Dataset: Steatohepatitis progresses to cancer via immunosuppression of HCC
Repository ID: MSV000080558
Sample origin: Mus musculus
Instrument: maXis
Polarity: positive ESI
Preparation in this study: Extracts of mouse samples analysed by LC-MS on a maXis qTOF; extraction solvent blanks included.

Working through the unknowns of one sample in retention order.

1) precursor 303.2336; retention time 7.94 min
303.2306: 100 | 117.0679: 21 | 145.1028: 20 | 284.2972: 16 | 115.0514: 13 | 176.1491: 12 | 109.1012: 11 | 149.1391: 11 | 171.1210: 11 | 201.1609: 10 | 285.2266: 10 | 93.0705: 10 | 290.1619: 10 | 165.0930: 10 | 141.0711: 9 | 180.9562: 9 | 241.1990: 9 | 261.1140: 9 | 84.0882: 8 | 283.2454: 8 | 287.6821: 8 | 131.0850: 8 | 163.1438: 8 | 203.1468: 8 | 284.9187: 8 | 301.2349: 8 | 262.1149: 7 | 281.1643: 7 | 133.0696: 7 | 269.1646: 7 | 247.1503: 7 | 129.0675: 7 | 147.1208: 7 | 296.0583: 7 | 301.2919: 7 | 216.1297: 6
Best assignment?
Best ion formula, uncertain: C20H31O2+.

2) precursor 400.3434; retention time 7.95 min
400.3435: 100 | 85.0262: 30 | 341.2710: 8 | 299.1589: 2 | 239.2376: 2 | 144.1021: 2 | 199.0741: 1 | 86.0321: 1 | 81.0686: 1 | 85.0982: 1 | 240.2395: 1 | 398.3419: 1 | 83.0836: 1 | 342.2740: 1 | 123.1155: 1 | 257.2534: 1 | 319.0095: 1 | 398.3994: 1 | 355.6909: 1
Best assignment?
The ion is C23H46NO4+. This scan alone may not settle the call.

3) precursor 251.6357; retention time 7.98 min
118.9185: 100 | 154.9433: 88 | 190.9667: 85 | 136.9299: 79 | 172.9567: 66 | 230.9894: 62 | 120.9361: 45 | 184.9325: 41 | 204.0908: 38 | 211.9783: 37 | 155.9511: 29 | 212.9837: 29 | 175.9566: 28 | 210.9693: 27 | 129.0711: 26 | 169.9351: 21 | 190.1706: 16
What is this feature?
Likely inorganic or metal-containing ion. (p = 0.80)

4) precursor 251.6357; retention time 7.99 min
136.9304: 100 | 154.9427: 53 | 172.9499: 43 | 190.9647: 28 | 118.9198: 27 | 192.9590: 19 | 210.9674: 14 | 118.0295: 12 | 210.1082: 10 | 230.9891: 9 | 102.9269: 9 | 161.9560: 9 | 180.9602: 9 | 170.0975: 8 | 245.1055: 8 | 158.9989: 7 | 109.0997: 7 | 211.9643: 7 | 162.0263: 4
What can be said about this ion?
Likely inorganic or metal-containing ion. (p = 0.80)

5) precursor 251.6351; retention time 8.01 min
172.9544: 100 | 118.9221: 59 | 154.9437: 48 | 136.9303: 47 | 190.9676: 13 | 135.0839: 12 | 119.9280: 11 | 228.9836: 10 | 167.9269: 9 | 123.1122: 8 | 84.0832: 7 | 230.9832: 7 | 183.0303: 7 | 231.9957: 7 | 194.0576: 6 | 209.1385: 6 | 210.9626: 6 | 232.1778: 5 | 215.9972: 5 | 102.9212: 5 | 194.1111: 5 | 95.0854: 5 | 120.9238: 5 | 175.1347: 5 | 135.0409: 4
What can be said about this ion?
Likely inorganic or metal-containing ion. (p = 0.80)

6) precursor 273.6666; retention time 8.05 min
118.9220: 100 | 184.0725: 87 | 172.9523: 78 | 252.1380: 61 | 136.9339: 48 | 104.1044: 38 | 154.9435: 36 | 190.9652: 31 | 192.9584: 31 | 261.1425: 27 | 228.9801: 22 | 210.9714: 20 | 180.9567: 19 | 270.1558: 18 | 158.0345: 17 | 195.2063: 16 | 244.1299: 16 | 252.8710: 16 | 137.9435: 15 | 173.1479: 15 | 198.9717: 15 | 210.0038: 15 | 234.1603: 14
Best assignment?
Likely inorganic or metal-containing ion. (p = 0.80)

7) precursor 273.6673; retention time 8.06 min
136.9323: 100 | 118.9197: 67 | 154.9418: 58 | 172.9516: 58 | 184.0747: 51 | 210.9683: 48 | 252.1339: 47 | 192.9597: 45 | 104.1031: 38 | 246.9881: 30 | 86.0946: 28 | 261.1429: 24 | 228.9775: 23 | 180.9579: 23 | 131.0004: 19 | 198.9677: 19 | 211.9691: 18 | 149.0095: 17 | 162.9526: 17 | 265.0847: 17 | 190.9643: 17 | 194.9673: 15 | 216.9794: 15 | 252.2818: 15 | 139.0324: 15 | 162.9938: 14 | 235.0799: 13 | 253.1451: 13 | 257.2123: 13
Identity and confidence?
Likely inorganic or metal-containing ion. (p = 0.80)

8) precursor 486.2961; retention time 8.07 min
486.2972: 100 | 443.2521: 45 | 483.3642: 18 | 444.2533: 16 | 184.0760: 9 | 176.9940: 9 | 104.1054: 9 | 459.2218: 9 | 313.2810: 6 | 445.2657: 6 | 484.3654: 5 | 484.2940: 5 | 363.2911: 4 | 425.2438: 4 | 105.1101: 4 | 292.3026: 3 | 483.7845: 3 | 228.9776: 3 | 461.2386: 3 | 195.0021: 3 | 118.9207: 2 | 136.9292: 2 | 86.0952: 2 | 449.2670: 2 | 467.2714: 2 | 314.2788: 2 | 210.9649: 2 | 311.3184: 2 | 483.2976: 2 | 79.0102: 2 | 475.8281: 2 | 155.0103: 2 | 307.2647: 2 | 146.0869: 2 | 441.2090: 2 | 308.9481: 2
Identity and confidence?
The ion is C23H46NNaO6P+. This scan alone may not settle the call.

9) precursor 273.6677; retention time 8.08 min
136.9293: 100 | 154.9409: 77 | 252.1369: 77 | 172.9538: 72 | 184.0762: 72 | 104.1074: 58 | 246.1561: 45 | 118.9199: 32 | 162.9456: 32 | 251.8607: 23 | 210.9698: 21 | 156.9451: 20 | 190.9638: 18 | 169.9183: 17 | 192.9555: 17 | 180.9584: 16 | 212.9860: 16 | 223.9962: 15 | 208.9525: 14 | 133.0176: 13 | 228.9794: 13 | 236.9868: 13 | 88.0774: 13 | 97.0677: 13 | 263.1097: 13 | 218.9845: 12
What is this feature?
Likely inorganic or metal-containing ion. (p = 0.80)

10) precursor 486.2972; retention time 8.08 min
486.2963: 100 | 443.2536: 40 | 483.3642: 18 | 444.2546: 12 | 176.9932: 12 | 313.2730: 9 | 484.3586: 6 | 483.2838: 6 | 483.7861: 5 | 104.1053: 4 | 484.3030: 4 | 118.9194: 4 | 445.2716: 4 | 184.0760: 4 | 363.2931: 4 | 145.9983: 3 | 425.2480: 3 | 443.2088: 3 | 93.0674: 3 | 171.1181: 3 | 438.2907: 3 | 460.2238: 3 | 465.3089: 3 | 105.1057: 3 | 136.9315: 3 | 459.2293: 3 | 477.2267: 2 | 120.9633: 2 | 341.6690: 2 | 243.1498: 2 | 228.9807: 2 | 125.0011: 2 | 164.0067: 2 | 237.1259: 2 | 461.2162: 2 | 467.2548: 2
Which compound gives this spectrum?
A weak lead: LPE O-18:2, C23H46NO6P, [M+Na]+. (p = 0.58).
Annotated peaks: 486.2963 C23H46NNaO6P+ precursor; 443.2536 C21H41NaO6P+ (loss of C2H5N); 313.2730 C19H37O3+; 184.0760 C12H10NO+; 176.9932 C3H7NaO5P+; 145.9983 C2H6NNaO3P+

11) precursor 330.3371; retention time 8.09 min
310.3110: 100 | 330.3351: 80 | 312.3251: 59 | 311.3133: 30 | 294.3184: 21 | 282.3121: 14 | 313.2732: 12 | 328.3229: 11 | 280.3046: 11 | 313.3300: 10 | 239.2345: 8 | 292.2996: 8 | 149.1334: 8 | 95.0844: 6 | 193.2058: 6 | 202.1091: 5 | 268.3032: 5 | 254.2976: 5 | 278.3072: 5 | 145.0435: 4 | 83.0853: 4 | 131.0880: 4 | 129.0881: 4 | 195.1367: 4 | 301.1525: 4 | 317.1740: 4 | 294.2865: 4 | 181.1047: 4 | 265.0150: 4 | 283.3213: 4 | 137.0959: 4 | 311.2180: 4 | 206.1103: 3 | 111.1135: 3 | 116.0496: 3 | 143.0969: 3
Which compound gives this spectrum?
Best ion formula, uncertain: C20H44NO2+.

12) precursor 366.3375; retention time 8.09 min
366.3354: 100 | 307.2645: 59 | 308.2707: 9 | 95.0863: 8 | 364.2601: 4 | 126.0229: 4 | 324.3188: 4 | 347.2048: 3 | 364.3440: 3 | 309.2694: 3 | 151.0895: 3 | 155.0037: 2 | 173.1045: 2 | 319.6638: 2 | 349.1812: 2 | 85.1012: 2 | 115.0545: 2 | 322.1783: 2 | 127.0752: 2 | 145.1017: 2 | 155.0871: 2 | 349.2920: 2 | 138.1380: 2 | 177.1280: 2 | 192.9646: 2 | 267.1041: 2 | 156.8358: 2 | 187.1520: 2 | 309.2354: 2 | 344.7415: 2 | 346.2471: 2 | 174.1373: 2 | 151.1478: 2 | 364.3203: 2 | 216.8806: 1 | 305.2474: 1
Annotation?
Best ion formula, uncertain: C23H44NO2+. (p = 0.83).
Annotated peaks: 366.3354 C23H44NO2+ precursor; 307.2645 C20H35O2+ (loss of C3H9N); 95.0863 C7H11+

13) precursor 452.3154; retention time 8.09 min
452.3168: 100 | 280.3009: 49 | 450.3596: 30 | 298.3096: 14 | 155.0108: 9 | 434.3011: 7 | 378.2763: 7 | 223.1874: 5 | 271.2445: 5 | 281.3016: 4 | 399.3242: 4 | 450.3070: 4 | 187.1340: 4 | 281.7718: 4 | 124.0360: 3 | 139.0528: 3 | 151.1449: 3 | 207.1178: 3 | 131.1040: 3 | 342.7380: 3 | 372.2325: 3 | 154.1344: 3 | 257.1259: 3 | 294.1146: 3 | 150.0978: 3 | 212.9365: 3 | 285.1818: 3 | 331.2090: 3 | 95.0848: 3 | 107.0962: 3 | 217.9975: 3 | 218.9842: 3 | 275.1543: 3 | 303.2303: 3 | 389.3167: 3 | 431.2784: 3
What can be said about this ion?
Best ion formula, uncertain: C22H47NO6P+. (p = 0.80).
Annotated peaks: 452.3168 C22H47NO6P+ precursor; 434.3011 C22H45NO5P+ (loss of H2O); 378.2763 C19H41NO4P+ (loss of C3H6O2); 303.2303 C20H31O2+; 298.3096 C19H40NO+; 285.1818 C12H30O5P+; 280.3009 C19H38N+; 207.1178 C16H15+; 187.1340 C10H19O3+; 155.0108 C3H8O5P+; 139.0528 C4H12O3P+; 95.0848 C7H11+

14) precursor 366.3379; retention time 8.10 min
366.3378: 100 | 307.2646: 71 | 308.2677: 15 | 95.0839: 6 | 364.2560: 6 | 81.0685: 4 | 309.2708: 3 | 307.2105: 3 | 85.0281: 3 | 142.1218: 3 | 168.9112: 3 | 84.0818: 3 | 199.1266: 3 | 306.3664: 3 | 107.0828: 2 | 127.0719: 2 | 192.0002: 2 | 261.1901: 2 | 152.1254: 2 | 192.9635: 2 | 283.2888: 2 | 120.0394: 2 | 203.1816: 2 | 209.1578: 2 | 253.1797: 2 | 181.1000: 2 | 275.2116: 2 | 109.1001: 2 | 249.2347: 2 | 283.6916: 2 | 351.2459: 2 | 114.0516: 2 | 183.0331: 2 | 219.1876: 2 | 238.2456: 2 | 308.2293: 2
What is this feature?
Best ion formula, uncertain: C23H44NO2+. (p = 0.82).
Annotated peaks: 366.3378 C23H44NO2+ precursor; 307.2646 C20H35O2+ (loss of C3H9N)

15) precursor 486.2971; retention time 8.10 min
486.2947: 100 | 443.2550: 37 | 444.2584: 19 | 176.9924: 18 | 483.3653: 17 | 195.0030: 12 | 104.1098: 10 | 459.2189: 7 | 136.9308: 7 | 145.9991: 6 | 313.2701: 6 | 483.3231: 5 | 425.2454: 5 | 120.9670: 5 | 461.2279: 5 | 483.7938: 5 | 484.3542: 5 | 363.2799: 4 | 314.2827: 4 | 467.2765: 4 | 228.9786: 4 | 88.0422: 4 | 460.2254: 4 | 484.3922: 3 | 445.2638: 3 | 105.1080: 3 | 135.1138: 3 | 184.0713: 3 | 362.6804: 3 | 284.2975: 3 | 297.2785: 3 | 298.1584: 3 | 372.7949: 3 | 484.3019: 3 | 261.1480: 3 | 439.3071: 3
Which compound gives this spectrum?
A weak lead: LPE O-18:2, C23H46NO6P, [M+Na]+. (p = 0.58).
Annotated peaks: 486.2947 C23H46NNaO6P+ precursor; 443.2550 C21H41NaO6P+ (loss of C2H5N); 425.2454 C21H39NaO5P+ (loss of C2H7NO); 297.2785 C19H37O2+; 261.1480 C16H21O3+; 195.0030 C3H9NaO6P+; 176.9924 C3H7NaO5P+; 145.9991 C4H5NO3P+
